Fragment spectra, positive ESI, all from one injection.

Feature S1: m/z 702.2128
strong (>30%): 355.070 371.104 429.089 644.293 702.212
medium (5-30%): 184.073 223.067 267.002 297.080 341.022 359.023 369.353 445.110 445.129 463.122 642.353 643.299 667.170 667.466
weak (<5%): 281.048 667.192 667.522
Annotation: Likely siloxane background ion. Estimated probability 0.95. Retention 282 s.

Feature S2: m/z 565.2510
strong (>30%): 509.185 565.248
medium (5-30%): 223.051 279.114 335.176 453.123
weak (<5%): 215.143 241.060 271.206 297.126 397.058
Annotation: Tentative composition C29H43O7P2+. Estimated probability 0.58. Retention 286 s.
Peak formulas, by exact mass: 565.248: C29H43O7P2+ precursor | 509.185: C25H35O7P2+ loss of C4H8 | 453.123: C21H27O7P2+ | 397.058: C17H19O7P2+ | 279.114: C15H20O3P+ | 271.206: C19H27O+

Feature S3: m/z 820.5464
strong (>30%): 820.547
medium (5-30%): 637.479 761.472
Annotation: Likely formula C44H80NO9P ([M+Na]+, ion C44H80NNaO9P+). Class: Glycerophospholipids. Estimated probability 0.92. Retention 297 s.
Peak formulas, by exact mass: 820.547: C44H80NNaO9P+ precursor | 761.472: C41H71NaO9P+ loss of C3H9N

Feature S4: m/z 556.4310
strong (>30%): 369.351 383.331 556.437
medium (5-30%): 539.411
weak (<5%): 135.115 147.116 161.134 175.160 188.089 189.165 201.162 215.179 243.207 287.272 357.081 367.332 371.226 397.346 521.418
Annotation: Tentative composition C35H58NO4+. A better scan would help confirm this. Estimated probability 0.60. Retention 299 s.
Peak formulas, by exact mass: 556.437: C35H58NO4+ precursor | 539.411: C35H55O4+ loss of NH3 | 397.346: C28H45O+ | 383.331: C27H43O+ | 369.351: C27H45+ | 161.134: C12H17+ | 147.116: C11H15+

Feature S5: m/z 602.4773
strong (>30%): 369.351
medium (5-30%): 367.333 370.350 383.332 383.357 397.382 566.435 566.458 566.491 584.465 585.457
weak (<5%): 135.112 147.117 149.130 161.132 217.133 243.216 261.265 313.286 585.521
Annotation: Tentative composition C37H64NO5+. Estimated probability 0.66. Retention 307 s.
Peak formulas, by exact mass: 584.465: C37H62NO4+ loss of H2O | 566.458: C37H60NO3+ loss of 2 H2O | 397.382: C29H49+ | 383.332: C27H43O+ | 369.351: C27H45+ | 161.132: C12H17+

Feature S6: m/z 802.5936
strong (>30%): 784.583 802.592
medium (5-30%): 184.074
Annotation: A weak lead: PC 36:2;O, C44H84NO9P, [M+H]+. Estimated probability 0.76. Retention 310 s.
Peak formulas, by exact mass: 802.592: C44H85NO9P+ precursor | 784.583: C44H83NO8P+ loss of H2O | 184.074: C5H15NO4P+

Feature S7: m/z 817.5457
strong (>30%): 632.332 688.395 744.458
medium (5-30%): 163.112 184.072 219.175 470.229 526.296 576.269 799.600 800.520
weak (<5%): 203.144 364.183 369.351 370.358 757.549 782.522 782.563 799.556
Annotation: Tentative composition C48H73N4O7+. Class: Benzene and substituted derivatives. A better scan would help confirm this. Estimated probability 0.72. Retention 310 s.
Peak formulas, by exact mass: 800.520: C48H70N3O7+ loss of NH3 | 744.458: C44H62N3O7+ loss of C4H11N | 688.395: C40H54N3O7+ | 632.332: C36H46N3O7+ | 576.269: C32H38N3O7+ | 526.296: C34H40NO4+ | 470.229: C25H32N3O6+ | 219.175: C15H23O+ | 184.072: C7H10N3O3+ | 163.112: C11H15O+

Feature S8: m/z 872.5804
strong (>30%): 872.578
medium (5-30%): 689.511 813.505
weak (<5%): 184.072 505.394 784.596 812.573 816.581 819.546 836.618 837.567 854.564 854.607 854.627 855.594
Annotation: Probably PC 40:6;O, C48H84NO9P, as [M+Na]+. Estimated probability 0.80. Retention 311 s.
Peak formulas, by exact mass: 872.578: C48H84NNaO9P+ precursor | 854.564: C48H82NNaO8P+ loss of H2O | 819.546: C45H81NaO9P+ loss of C3H3N | 813.505: C45H75NaO9P+ loss of C3H9N

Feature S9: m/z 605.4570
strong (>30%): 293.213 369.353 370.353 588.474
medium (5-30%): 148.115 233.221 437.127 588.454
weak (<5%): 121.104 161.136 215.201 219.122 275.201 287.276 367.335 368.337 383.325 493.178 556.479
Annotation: Tentative composition C40H61O4+. A better scan would help confirm this. Retention 314 s.

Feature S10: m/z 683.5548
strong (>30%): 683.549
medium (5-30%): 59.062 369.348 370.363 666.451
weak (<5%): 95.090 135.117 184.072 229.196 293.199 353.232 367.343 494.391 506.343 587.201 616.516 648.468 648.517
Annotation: Neutral losses: H2O + NH3 to 648.517. Low-mass fragments fit 135.117 C10H15+. Retention 315 s.

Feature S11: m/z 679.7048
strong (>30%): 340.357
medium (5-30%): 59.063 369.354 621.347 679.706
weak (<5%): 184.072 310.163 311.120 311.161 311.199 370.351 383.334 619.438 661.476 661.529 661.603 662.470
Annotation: Possibly a dimer of the ion at 340.357. Formula candidates: C44H91N2O2+ (score 0.17, explains 32%). Retention 325 s.

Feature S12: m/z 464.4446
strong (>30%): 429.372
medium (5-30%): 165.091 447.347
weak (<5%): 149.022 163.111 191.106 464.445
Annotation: Composition C30H58NO2+; not identified further. This ion alone may not settle the call. Some main peaks are unassigned, so the spectrum may be mixed. Retention 332 s.

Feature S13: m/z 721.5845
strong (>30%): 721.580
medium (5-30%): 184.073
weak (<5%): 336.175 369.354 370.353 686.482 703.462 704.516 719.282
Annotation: Tentative composition C39H82N2O7P+. Estimated probability 0.63. Retention 332 s.
Peak formulas, by exact mass: 721.580: C39H82N2O7P+ precursor | 184.073: C5H15NO4P+

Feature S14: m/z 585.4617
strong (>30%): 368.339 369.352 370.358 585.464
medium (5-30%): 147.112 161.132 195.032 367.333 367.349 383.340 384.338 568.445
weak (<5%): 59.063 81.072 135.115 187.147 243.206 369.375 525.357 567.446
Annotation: Low-mass fragments fit 161.132 C12H17+, 147.112 C6H15N2O2+. Formula candidates: C36H61N2O4+ (score 0.18, explains 74%). Retention 335 s.

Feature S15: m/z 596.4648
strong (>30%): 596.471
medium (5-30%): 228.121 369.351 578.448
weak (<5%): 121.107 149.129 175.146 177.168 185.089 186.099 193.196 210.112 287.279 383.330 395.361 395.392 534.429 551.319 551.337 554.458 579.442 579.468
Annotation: Neutral losses: NH3 to 579.442, C2H2O to 554.458. Retention 340 s.

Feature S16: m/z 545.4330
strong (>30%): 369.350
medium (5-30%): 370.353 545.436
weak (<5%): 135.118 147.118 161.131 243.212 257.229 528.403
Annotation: Formula candidates: C30H61N2O4S+ (score 0.55, explains 77%); C33H57N2O4+ (score 0.25, explains 74%). Retention 362 s.

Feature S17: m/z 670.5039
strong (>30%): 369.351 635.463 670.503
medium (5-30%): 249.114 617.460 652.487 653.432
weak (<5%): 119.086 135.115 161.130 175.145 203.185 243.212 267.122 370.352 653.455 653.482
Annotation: Tentative composition C41H68NO6+. Estimated probability 0.61. Retention 368 s.
Peak formulas, by exact mass: 670.503: C41H68NO6+ precursor | 635.463: C41H63O5+ loss of H2O + NH3 | 617.460: C41H61O4+ loss of 2 H2O + NH3 | 369.351: C27H45+ | 249.114: C14H17O4+ | 243.212: C18H27+

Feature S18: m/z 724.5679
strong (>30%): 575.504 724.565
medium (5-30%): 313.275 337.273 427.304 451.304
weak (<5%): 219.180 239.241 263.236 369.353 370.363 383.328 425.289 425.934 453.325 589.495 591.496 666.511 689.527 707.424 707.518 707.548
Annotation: Formula candidates: C42H78NO8+ (score 0.39, explains 79%). Retention 389 s.

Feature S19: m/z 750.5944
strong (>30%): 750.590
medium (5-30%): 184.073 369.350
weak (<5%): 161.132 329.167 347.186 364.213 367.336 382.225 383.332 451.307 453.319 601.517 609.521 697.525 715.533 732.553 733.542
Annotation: Formula candidates: C41H85NO8P+ (score 0.13, explains 78%). Retention 399 s.

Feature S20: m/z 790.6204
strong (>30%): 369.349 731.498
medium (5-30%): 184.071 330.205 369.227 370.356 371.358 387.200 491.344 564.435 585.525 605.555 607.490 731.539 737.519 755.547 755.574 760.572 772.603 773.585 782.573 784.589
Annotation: Tentative composition C47H84NO8+. This spectrum alone may not be enough to confirm it. Retention 402 s.

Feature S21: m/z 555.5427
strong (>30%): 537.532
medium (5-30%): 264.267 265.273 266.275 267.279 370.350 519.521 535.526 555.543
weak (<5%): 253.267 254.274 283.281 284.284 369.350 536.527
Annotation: Neutral losses: H2O to 537.532. Formula candidates: C34H71N2O3+ (score 0.74, explains 44%). If right, neutral C34H70N2O3, [M+H]+. Under C34H71N2O3+: fragments: 537.532 C34H69N2O2+, 369.350 C22H45N2O2+. Retention 431 s.

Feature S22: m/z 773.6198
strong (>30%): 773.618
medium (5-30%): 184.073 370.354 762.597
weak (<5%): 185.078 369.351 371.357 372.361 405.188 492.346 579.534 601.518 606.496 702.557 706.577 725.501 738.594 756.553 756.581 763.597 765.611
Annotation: Tentative composition C44H87NO7P+. The selected precursor is its M+1 isotope peak. Retention 435 s.

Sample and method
Source: Rattus norvegicus
Method: reversed phase LC-QTOF
Material: plasma
Feeding state: Fast
Time: 52 weeks of diet
Genotype: high capacity runner
Treatment: ad libitum feeding
Title: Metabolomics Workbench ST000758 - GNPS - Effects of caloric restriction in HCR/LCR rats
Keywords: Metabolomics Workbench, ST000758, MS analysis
